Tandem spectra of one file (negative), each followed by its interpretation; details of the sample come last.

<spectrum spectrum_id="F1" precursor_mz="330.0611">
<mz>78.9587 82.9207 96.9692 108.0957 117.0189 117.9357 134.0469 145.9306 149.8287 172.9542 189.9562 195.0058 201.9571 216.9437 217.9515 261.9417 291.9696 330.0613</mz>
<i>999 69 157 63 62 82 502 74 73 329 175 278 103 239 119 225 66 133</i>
<ion>"O3P-" "" "H2O4P-" "" "" "" "C5H4N5-" "" "" "" "" "C5H8O6P-" "" "" "" "" "" "C10H13N5O6P- precursor"</ion>
</spectrum>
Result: Tentatively Deoxyadenosine monophosphate, Nc1ncnc2c1ncn2C1CC(O)C(COP(=O)(O)O)O1 (C10H14N5O6P, [M-H]-). This scan alone may not settle the call. Confidence 0.57. RT 2.2 min. CE 35.
Possible structures for C10H14N5O6P [M-H]- (probability): Deoxyadenosine monophosphate, Nc1ncnc2c1ncn2C1CC(O)C(COP(=O)(O)O)O1 (0.57); Nc1ncc2ncn(C3CC(O)C(COP(=O)(O)O)O3)c2n1 (0.08); Nc1ncnc2c1ncn2C1OC(COP(=O)(O)O)CC1O (0.05); Nc1ncnc2c1ncn2C1CC(OP(=O)(O)O)C(CO)O1 (0.03); none of these (0.27)

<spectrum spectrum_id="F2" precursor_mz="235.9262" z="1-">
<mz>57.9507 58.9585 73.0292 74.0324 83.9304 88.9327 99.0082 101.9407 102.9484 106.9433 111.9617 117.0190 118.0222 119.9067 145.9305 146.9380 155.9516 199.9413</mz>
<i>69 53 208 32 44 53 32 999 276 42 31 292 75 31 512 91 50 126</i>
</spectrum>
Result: Reads as inorganic or metal-containing ion. Confidence 0.80. RT 2.2 min. CE 35.

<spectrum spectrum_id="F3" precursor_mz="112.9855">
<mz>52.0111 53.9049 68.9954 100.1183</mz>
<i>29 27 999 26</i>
<ion>"" "" "CF3- (loss of CO2)" ""</ion>
</spectrum>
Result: Likely Trifluoroacetic acid, O=C(O)C(F)(F)F (C2HF3O2, [M-H]-). Confidence 0.79. RT 2.2 min. CE 35.
Possible structures for C2HF3O2 [M-H]- (probability): Trifluoroacetic acid, O=C(O)C(F)(F)F (0.79); none of these (0.21)

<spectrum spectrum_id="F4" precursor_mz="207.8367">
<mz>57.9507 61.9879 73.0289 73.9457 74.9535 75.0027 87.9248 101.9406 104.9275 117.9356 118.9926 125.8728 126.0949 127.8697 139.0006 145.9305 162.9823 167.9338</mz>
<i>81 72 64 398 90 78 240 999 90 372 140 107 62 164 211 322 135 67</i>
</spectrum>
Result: Reads as inorganic or metal-containing ion. Confidence 0.80. The spectrum may be mixed. RT 2.1 min. CE 35.

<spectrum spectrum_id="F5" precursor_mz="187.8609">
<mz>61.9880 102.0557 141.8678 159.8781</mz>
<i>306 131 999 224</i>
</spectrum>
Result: Reads as inorganic or metal-containing ion. Confidence 0.80. RT 2.2 min. CE 35.

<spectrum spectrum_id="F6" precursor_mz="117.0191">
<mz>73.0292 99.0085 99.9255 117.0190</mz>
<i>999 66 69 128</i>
<ion>"C3H5O2- (loss of CO2)" "C4H3O3- (loss of H2O)" "" "C4H5O4- precursor"</ion>
</spectrum>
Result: Likely Succinic acid, O=C(O)CCC(=O)O (C4H6O4, [M-H]-). Confidence 0.74. RT 2.1 min. CE 35.
Possible structures for C4H6O4 [M-H]- (probability): Succinic acid, O=C(O)CCC(=O)O (0.74); none of these (0.26)

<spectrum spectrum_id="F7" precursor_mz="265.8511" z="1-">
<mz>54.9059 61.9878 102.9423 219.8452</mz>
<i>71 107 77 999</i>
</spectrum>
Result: Reads as inorganic or metal-containing ion. Confidence 0.65. RT 2.1 min. CE 35.

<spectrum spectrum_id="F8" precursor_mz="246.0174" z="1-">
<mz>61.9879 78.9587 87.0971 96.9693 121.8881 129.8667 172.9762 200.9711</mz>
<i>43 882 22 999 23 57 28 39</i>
<ion>"" "O3P- metaphosphate" "" "H2O4P- dihydrogen phosphate" "" "" "" ""</ion>
</spectrum>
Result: Likely Pyridoxal 5'-phosphate, Cc1ncc(COP(=O)(O)O)c(C=O)c1O (C8H10NO6P, [M-H]-). Confidence 0.78. RT 2.1 min. CE 35.
Possible structures for C8H10NO6P [M-H]- (probability): Pyridoxal 5'-phosphate, Cc1ncc(COP(=O)(O)O)c(C=O)c1O (0.78); 2-(4-nitrophenyl)ethyl dihydrogen phosphate, O=[N+]([O-])c1ccc(CCOP(=O)(O)O)cc1 (0.07); none of these (0.15)

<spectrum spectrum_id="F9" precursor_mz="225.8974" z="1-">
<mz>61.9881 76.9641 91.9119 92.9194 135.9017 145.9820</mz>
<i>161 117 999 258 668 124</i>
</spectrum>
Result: Reads as inorganic or metal-containing ion. Confidence 0.80. RT 2.1 min. CE 35.

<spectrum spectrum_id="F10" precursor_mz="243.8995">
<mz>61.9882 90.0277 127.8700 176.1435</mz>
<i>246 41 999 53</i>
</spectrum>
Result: Reads as inorganic or metal-containing ion. This scan alone may not settle the call. Confidence 0.78. The spectrum may be mixed. RT 2.1 min. CE 35.

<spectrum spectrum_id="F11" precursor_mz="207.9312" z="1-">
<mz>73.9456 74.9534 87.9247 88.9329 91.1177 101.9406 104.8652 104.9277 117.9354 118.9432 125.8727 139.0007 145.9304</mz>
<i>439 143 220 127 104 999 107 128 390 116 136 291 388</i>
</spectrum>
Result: Reads as inorganic or metal-containing ion. Confidence 0.80. RT 2.2 min. CE 35.

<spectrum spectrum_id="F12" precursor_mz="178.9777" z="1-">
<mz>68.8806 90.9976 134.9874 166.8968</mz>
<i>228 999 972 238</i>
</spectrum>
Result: Reads as inorganic or metal-containing ion. Confidence 0.65. RT 2.2 min. CE 35.

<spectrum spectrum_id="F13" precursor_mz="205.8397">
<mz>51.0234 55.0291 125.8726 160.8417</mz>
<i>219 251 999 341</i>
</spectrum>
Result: Reads as inorganic or metal-containing ion. Confidence 0.80. RT 2.1 min. CE 35.

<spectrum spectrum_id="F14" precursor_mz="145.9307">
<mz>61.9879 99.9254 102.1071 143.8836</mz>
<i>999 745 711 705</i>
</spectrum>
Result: Reads as inorganic or metal-containing ion. Confidence 0.65. RT 2.1 min. CE 35.

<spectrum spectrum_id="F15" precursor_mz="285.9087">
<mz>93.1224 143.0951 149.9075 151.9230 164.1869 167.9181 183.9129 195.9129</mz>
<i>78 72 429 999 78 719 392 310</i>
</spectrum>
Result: Reads as inorganic or metal-containing ion. Confidence 0.80. RT 2.1 min. CE 35.

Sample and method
Organism: Vibrio cholerae
Instrument: Thermo Fusion Orbitrap
Method: rp neg
Material: bacterial cells
Strain: N16961 background
Sample: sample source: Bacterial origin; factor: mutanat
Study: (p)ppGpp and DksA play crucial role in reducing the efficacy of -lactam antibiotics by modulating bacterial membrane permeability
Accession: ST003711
